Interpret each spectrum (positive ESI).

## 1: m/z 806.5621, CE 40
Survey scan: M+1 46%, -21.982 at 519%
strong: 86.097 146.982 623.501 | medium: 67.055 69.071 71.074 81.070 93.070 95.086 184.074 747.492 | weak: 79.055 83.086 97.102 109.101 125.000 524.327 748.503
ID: Ion C44H82NNaO8P+, likely [M+Na]+ of C44H82NO8P; structure open. Class: Glycerophospholipids. (p = 0.82). tR 666 s.

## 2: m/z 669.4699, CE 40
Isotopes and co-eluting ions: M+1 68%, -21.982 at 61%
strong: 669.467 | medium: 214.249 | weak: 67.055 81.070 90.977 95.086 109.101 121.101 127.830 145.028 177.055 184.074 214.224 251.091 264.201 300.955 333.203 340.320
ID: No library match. No formula scored well. By mass alone: 121.101 C9H13+, 109.101 C8H13+, 95.086 C7H11+, 81.070 C6H9+, 67.055 C5H7+. tR 669 s.

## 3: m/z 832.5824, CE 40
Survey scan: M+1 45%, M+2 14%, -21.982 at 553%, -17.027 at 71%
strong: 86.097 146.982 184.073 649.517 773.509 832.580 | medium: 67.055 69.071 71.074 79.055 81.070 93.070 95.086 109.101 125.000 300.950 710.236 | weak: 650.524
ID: Ion formula probably C46H84NNaO8P+. Class: Glycerophospholipids. (p = 0.57). tR 667 s.

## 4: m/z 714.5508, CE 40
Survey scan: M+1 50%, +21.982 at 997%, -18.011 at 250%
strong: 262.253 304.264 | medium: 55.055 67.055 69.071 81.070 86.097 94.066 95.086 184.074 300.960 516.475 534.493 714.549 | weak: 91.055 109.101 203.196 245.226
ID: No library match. No formula scored well. By mass alone: 95.086 C7H11+, 94.066 C6H8N+, 91.055 C7H7+, 86.097 C5H12N+, 81.070 C6H9+, 69.071 C5H9+, 67.055 C5H7+, 55.055 C4H7+. tR 666 s.

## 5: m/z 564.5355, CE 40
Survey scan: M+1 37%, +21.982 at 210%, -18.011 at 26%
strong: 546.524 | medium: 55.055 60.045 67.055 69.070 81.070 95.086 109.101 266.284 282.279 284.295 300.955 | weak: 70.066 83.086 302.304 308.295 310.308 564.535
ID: Tentatively the lipid Cer 36:2;O2 (C36H69NO3, [M+H]+). (p = 0.64). tR 666 s.

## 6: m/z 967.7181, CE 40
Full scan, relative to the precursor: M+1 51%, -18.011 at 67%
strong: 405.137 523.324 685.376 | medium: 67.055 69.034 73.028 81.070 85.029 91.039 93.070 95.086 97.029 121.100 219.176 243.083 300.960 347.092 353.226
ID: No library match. No formula scored well. By mass alone: 97.029 C5H5O2+, 95.086 C7H11+, 93.070 C7H9+, 91.039 C3H7O3+, 85.029 C4H5O2+, 81.070 C6H9+, 73.028 C3H5O2+, 67.055 C5H7+. tR 668 s.

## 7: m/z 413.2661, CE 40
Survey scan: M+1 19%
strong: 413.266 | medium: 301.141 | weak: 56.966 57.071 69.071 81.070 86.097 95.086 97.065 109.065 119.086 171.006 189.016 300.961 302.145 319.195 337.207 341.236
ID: [M+Na]+ of C24H38O4; a weak lead is Dioctyl Phthalate, CCCCCCCCOC(=O)c1ccccc1C(=O)OCCCCCCCC or something close to it. Class: Benzene and substituted derivatives. (p = 0.60). tR 667 s.
Candidates for C24H38O4 [M+Na]+, with the chance of each: Dioctyl Phthalate, CCCCCCCCOC(=O)c1ccccc1C(=O)OCCCCCCCC (0.39) | Diisooctyl phthalate, CC(C)CCCCCOC(=O)c1ccccc1C(=O)OCCCCCC(C)C (0.23) | CCCCCCC(C)OC(=O)c1ccccc1C(=O)OC(C)CCCCCC (0.04) | not listed (0.34)

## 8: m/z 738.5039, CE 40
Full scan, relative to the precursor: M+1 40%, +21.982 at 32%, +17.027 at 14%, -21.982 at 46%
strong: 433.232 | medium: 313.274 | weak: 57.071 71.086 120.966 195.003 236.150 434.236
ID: Likely LNAPE 16:0/N-18:2, CCCCCC=CCC=CCCCCCCCC(=O)NCCOP(=O)(O)OCC(O)COC(=O)CCCCCCCCCCCCCCC or a close isomer (C39H74NO8P, [M+Na]+). Class: Glycerophospholipids. (p = 0.75). tR 666 s.
Candidates for C39H74NO8P [M+Na]+, with the chance of each: LNAPE 16:0/N-18:2, CCCCCC=CCC=CCCCCCCCC(=O)NCCOP(=O)(O)OCC(O)COC(=O)CCCCCCCCCCCCCCC (0.75) | not listed (0.25)

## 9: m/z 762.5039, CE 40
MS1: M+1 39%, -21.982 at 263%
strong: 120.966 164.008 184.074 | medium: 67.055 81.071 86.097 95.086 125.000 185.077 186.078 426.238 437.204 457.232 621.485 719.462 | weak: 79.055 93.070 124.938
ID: The ion is C41H74NNaO8P+. Class: Glycerophospholipids. A better scan would help confirm this. (p = 0.91). tR 669 s.

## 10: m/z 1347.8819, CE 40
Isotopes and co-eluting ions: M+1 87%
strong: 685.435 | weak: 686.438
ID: The ion is C84H126NaO8P2+. Another ion of the same compound would help confirm this. Some main peaks are unassigned, so the spectrum may be mixed. tR 667 s.

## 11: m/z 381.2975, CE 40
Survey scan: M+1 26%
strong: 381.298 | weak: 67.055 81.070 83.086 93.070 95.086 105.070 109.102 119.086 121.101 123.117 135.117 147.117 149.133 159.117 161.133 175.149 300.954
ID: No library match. No formula scored well. By mass alone: 159.117 C12H15+, 149.133 C11H17+, 147.117 C11H15+, 135.117 C10H15+, 121.101 C9H13+, 109.102 C8H13+, 95.086 C7H11+, 81.070 C6H9+. tR 669 s.

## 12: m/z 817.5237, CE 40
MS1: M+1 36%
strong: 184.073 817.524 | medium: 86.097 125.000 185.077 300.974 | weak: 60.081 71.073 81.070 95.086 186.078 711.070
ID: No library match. No formula scored well. By mass alone: 86.097 C5H12N+, 81.070 C6H9+. tR 667 s.

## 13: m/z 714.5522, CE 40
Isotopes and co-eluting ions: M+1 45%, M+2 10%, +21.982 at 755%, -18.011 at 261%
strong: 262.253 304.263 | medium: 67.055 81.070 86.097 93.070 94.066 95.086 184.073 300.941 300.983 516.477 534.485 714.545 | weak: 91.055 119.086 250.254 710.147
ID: Tentatively the lipid HexCer 34:2;O3 (C40H75NO9, [M+H]+). (p = 0.51). tR 667 s.

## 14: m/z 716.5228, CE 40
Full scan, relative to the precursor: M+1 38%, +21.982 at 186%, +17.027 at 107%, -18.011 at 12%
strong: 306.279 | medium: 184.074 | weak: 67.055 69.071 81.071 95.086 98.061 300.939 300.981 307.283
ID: Ion C39H75NO8P+, likely [M+H]+ of C39H74NO8P; structure open. Class: Glycerophospholipids. (p = 0.83). tR 667 s.
Candidates for C39H74NO8P [M+H]+, with the chance of each: LNAPE 16:0/N-18:2, CCCCCC=CCC=CCCCCCCCC(=O)NCCOP(=O)(O)OCC(O)COC(=O)CCCCCCCCCCCCCCC (0.30) | CCCCCC=CCC=CCCCCCCCC(=O)NCCOP(=O)(O)OCC(COCCCCCCCCCCCCCC)OC(C)=O (0.08) | CCCCCC=CCC=CCCCCCCCCCCCCCCCC(=O)NCCOP(=O)(O)OCC(O)COC(=O)CCCCCCC (0.03) | not listed (0.59)

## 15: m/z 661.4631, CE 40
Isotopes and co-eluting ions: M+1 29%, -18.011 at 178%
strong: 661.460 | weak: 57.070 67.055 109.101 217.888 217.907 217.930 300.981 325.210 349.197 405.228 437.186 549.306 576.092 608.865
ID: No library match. No formula scored well. By mass alone: 109.101 C8H13+, 67.055 C5H7+, 57.070 C4H9+. tR 668 s.

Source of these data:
Organism or sample type: Triticum aestivum
MS platform: Thermo Q Exactive HF-X Orbitrap
Strain: Zhengmai 7698
Material: grain
Extract: 80% methanol
Method: positive polarity, C18
Sample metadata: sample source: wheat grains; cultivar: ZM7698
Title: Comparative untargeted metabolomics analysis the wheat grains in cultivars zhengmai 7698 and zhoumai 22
